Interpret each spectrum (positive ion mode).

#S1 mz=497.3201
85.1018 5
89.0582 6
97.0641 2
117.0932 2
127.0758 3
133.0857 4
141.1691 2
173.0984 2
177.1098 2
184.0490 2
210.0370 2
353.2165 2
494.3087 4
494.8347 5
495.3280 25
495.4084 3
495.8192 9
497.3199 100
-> Small ions: 133.0857 C6H13O3+, 127.0758 C7H11O2+, 85.1018 C6H13+. No confident formula. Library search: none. Retention 6.5 min.

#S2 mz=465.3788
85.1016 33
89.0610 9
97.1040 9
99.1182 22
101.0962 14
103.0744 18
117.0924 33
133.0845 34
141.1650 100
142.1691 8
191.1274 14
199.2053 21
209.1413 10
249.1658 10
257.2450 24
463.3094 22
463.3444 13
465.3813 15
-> Best ion formula, uncertain: C25H53O7+. This scan alone may not settle the call. Retention 6.7 min.

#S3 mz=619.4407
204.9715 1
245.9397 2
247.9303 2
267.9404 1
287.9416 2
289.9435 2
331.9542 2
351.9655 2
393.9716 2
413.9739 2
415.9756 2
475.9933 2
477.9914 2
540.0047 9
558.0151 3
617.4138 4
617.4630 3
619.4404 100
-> Best ion formula, uncertain: C31H64NaO10+. This ion alone may not settle the call. Retention 6.6 min.

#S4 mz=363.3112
85.1018 12 C6H13+
89.0602 83
99.1168 6 C7H15+
107.0690 6
111.1169 3
113.1322 7 C8H17+
117.0908 3
133.0858 59
134.0888 4
151.0978 6
169.1962 9
177.1135 19
195.1231 82 C8H19O5+
196.1269 7
213.2221 5
257.2490 5
363.3108 100 C20H43O5+ (precursor)
-> [M+H]+ of C20H42O5; a weak lead is 3,6,9,12-Tetraoxatetracosan-1-ol, CCCCCCCCCCCCOCCOCCOCCOCCO or something close to it. Likely class: Organooxygen compounds. Estimated probability 0.58. Retention 6.5 min.
Structure candidates for C20H42O5 [M+H]+, most likely first: 3,6,9,12-Tetraoxatetracosan-1-ol, CCCCCCCCCCCCOCCOCCOCCOCCO (41%) | other (59%)

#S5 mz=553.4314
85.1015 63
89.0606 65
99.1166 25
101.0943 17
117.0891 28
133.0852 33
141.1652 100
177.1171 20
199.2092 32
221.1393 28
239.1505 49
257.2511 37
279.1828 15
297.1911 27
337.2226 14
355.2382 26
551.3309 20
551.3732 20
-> Best ion formula, uncertain: C29H61O9+. This scan alone may not settle the call. Retention 6.7 min.

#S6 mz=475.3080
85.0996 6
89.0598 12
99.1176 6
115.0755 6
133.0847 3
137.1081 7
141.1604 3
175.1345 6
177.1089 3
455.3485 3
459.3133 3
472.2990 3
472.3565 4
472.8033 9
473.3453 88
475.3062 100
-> Small ions: 115.0755 C6H11O2+, 89.0598 C4H9O2+. No confident formula. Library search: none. Retention 6.5 min.

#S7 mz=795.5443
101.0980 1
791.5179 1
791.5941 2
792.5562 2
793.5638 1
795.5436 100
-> Best ion formula, uncertain: C39H80NaO14+. This ion alone may not settle the call. Retention 6.6 min.

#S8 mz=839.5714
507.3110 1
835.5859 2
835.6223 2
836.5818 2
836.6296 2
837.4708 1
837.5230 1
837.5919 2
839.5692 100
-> Best ion formula, uncertain: C41H84NaO15+. This ion alone may not settle the call. Retention 6.6 min.

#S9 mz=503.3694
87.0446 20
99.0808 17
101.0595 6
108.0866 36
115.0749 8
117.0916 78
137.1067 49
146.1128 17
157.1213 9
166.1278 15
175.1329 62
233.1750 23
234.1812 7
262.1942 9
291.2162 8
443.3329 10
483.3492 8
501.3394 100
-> Small ions: 137.1067 C8H13N2+, 101.0595 C5H9O2+, 99.0808 C6H11O+, 87.0446 C4H7O2+. No confident formula. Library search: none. Retention 6.6 min.

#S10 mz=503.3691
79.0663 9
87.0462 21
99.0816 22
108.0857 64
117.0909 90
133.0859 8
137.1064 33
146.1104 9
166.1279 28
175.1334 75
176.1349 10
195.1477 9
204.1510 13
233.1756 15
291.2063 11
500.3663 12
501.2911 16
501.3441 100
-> Small ions: 137.1064 C8H13N2+, 133.0859 C6H13O3+, 117.0909 C6H13O2+. No confident formula. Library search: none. Retention 6.6 min.

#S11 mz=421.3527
85.1014 71 C6H13+
89.0598 16
99.1184 20
101.0975 9
117.0900 34 C6H13O2+
133.0848 7
141.1642 100 C10H21+
142.1649 14
147.1082 11
165.1116 9 C7H17O4+
181.1934 7
199.2071 35
205.1448 15
257.2474 18 C16H33O2+
263.1871 8
281.1960 18 C13H29O6+
419.2679 10
421.3529 29 C23H49O6+ (precursor)
-> Likely formula C23H48O6 ([M+H]+, ion C23H49O6+). This scan alone may not settle the call. Estimated probability 0.71. Retention 6.7 min.

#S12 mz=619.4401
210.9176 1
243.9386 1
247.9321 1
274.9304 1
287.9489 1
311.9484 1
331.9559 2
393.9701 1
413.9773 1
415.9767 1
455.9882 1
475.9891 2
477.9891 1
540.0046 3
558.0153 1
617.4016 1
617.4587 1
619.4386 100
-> Composition C31H64NaO10+; not identified further. This ion alone may not settle the call. Retention 6.6 min.

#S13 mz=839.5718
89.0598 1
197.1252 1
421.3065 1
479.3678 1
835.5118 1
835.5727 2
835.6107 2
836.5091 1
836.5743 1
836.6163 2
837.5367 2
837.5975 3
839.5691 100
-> Best ion formula, uncertain: C41H84NaO15+. This ion alone may not settle the call. Retention 6.6 min.

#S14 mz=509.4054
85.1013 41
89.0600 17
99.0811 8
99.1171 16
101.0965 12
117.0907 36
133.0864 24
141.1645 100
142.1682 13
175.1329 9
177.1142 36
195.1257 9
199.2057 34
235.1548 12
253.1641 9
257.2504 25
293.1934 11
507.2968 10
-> Likely formula C27H56O8 ([M+H]+, ion C27H57O8+). Retention 6.7 min.

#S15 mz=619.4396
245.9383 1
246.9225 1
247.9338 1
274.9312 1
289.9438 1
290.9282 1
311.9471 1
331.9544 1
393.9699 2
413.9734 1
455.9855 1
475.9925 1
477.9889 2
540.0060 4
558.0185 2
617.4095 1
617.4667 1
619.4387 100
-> Composition C31H64NaO10+; not identified further. This ion alone may not settle the call. Retention 6.7 min.

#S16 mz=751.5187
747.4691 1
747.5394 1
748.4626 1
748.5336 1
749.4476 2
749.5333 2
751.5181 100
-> Best ion formula, uncertain: C37H76NaO13+. This ion alone may not settle the call. Retention 6.6 min.

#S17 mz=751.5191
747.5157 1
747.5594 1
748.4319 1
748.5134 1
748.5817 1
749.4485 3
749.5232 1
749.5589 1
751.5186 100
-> Best ion formula, uncertain: C37H76NaO13+. This ion alone may not settle the call. Retention 6.6 min.

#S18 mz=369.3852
324.3267 85 C21H42NO+ (C2H7N lost)
325.3298 11
369.3836 100 C23H49N2O+ (precursor)
-> [M+H]+ of C23H48N2O; a weak lead is Stearamidopropyl dimethylamine, CCCCCCCCCCCCCCCCCC(=O)NCCCN(C)C or something close to it. This scan alone may not settle the call. Estimated probability 0.66. Retention 6.5 min.
Structure candidates for C23H48N2O [M+H]+, most likely first: Stearamidopropyl dimethylamine, CCCCCCCCCCCCCCCCCC(=O)NCCCN(C)C (66%) | other (34%)

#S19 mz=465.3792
85.1022 72
89.0598 12
99.1151 15
117.0903 36 C6H13O2+
133.0906 19
139.1477 13 C10H19+
141.1638 100 C10H21+
151.0961 15 C6H15O4+
159.1148 8
191.1308 15
199.2050 32 C13H27O+
249.1665 8
257.2501 14
258.2471 9
267.1827 13
273.2527 8
463.3049 30
465.3732 25 C25H53O7+ (precursor)
-> Likely formula C25H52O7 ([M+H]+, ion C25H53O7+). This scan alone may not settle the call. Estimated probability 0.81. Retention 6.7 min.
Structure candidates for C25H52O7 [M+H]+, most likely first: CCCCCCCCCCCCCOCCOCCOCCOCCOCCOCCO (31%) | CCCCCCC(CCCCC)COCCOCCOCCOCCOCCOCCO (3%) | CCCCCCCC(CCCCC)OCCOCCOCCOCCOCCOCCO (3%) | other (63%)

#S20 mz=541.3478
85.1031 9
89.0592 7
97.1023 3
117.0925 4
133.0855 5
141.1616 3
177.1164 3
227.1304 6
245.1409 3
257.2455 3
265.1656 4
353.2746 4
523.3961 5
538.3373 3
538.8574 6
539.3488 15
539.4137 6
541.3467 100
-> Small ions: 133.0855 C6H13O3+, 89.0592 C4H9O2+. No confident formula. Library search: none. Retention 6.5 min.

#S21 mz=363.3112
85.1015 8 C6H13+
89.0599 80
90.0641 3
97.1013 3 C7H13+
99.1171 5 C7H15+
107.0702 10 C4H11O3+
113.1325 3
127.1485 3
133.0864 54
151.0958 8 C6H15O4+
169.1954 6 C12H25+
177.1128 22
195.1229 68 C8H19O5+
196.1251 9
213.2217 5 C14H29O+
257.2477 6 C16H33O2+
319.2855 4
363.3114 100 C20H43O5+ (precursor)
-> [M+H]+ of C20H42O5; a weak lead is 3,6,9,12-Tetraoxatetracosan-1-ol, CCCCCCCCCCCCOCCOCCOCCOCCO or something close to it. Likely class: Organooxygen compounds. Estimated probability 0.58. Retention 6.5 min.
Structure candidates for C20H42O5 [M+H]+, most likely first: 3,6,9,12-Tetraoxatetracosan-1-ol, CCCCCCCCCCCCOCCOCCOCCOCCO (41%) | other (59%)

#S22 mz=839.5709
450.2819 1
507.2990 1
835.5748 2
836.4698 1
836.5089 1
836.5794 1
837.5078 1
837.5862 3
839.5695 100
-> Best ion formula, uncertain: C41H84NaO15+. This ion alone may not settle the call. Retention 6.6 min.

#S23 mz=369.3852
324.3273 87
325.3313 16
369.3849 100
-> Best ion formula, uncertain: C23H49N2O+. This scan alone may not settle the call. Retention 6.6 min.

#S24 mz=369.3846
81.0694 2
145.0996 2
159.1214 2
247.2442 2
324.3264 52 C21H42NO+ (C2H7N lost)
325.3333 8
367.3365 9
369.3843 100 C23H49N2O+ (precursor)
-> Likely formula C23H48N2O ([M+H]+, ion C23H49N2O+). This scan alone may not settle the call. Estimated probability 0.80. Retention 6.5 min.
Structure candidates for C23H48N2O [M+H]+, most likely first: Stearamidopropyl dimethylamine, CCCCCCCCCCCCCCCCCC(=O)NCCCN(C)C (27%) | N-[3-(dimethylamino)propyl]-16-methylheptadecanamide, CC(C)CCCCCCCCCCCCCCC(=O)NCCCN(C)C (13%) | N-[1-(dimethylamino)propan-2-yl]octadecanamide, CCCCCCCCCCCCCCCCCC(=O)NC(C)CN(C)C (3%) | other (57%)

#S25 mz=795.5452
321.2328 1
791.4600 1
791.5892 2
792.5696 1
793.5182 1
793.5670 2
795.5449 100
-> Best ion formula, uncertain: C39H80NaO14+. This ion alone may not settle the call. Retention 6.6 min.
